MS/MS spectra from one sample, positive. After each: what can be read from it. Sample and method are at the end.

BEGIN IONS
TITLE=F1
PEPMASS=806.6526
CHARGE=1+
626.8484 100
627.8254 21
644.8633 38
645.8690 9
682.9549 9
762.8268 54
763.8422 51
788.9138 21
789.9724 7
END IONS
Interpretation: Composition C46H89NNaO8+; not identified further. This ion alone may not settle the call. tR 1422 s.

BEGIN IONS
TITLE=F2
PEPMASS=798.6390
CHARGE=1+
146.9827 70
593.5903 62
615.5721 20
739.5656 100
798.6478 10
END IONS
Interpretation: Likely the lipid PC O-36:0 (C44H90NO7P, [M+Na]+). Confidence 0.76. tR 1444 s.
Fragment ions: 146.9827: C2H5NaO4P+ | 593.5903: C39H77O3+ | 615.5721: C39H76NaO3+ | 739.5656: C41H81NaO7P+ (loss of C3H9N) | 798.6478: precursor

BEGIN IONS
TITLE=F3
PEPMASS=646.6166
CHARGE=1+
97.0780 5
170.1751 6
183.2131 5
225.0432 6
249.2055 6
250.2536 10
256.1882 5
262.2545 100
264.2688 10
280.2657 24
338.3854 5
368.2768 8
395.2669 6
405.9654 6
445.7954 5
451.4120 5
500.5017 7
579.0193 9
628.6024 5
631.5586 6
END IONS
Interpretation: Likely formula C42H79NO3 ([M+H]+, ion C42H80NO3+). A better scan would help confirm this. Confidence 0.88. tR 1430 s.
Fragment ions: 250.2536: C17H32N+ | 262.2545: C18H32N+ | 280.2657: C18H34NO+

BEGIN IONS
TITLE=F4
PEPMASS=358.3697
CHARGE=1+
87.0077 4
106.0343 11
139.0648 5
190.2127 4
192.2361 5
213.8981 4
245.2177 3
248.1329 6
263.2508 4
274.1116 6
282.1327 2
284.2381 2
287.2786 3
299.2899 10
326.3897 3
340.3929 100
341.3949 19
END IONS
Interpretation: Tentative composition C22H48NO2+. tR 1428 s.

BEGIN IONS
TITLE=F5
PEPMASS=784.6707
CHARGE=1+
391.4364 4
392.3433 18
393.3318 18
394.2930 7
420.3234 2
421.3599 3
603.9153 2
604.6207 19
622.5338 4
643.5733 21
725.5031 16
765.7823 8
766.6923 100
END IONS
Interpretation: Tentative composition C46H90NO8+. A better scan would help confirm this. Much of the strong signal is not assigned to this ion. tR 1422 s.

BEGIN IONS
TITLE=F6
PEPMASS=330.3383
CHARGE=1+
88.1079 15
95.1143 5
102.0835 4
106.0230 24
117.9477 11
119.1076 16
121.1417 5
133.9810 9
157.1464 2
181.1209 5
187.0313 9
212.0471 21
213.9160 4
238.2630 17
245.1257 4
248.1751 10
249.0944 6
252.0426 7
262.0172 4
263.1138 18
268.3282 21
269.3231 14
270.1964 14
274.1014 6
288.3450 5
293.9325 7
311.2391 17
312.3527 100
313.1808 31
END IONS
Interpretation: Tentative composition C20H44NO2+. Much of the strong signal is not assigned to this ion. tR 1436 s.

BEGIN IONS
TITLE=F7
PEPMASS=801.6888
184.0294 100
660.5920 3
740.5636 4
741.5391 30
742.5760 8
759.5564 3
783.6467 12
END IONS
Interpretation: Tentative composition C46H94N2O6P+. Confidence 0.60. tR 1444 s.
Fragment ions: 184.0294: C8H9O3P+•

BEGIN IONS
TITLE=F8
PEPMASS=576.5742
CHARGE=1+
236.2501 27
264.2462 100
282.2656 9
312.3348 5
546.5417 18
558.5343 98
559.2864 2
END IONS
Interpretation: Tentative composition C38H74NO2+. tR 1426 s.

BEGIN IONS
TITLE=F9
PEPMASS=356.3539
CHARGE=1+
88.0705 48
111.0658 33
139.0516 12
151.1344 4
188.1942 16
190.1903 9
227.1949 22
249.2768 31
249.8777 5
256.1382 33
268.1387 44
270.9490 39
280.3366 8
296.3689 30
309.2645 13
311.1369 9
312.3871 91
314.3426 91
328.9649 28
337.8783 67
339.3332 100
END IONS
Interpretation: Composition C22H46NO2+; not identified further. Much of the strong signal is not assigned to this ion. tR 1437 s.

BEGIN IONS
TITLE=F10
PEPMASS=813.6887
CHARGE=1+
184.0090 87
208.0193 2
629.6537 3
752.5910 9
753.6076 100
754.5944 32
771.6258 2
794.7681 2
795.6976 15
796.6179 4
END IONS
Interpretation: Likely the lipid SM 42:2;O2 (C47H93N2O6P, [M+H]+). A better scan would help confirm this. Confidence 0.86. tR 1433 s.
Fragment ions: 753.6076: C44H84NO6P+•

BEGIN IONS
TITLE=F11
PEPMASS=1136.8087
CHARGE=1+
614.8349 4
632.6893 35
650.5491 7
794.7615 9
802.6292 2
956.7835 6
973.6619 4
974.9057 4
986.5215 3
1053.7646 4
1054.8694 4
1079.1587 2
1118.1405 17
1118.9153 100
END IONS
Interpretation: Composition C60H114NO18+; not identified further. A better scan would help confirm this. Much of the strong signal is not assigned to this ion. tR 1435 s.

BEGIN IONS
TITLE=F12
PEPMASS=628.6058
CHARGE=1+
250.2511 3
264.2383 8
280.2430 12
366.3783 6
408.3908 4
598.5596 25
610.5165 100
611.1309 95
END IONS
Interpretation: Composition C42H78NO2+; not identified further. A better scan would help confirm this. Much of the strong signal is not assigned to this ion. tR 1429 s.

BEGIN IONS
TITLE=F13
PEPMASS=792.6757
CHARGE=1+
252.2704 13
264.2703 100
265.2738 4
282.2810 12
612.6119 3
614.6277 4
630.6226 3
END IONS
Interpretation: Likely the lipid HexCer 42:2;O2 (C48H91NO8, [M+H-H2O]+). Confidence 0.82. tR 1419 s.
Fragment ions: 252.2704: C17H34N+ | 264.2703: C18H34N+ | 282.2810: C18H36NO+ | 614.6277: C42H80NO+

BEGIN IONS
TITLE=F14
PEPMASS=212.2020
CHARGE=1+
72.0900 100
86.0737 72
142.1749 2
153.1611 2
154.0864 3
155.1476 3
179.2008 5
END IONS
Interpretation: Tentative composition C13H26NO+. Much of the strong signal is not assigned to this ion. tR 1442 s.

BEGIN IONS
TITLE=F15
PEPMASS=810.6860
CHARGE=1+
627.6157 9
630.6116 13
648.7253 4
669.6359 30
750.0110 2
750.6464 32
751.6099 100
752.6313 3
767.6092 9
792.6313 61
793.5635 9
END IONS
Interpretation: Tentative composition C48H92NO8+. tR 1432 s.

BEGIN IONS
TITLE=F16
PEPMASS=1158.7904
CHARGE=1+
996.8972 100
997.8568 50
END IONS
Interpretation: Tentative composition C60H113NNaO18+. This ion alone may not settle the call. tR 1435 s.

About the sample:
Organism or sample type: Homo sapiens
Acquired on: LTQ Orbitrap Velos
Sample metadata: time: 48 h; strain: HEK293T; material: cells; treatment: viral protein E plasmid
Project: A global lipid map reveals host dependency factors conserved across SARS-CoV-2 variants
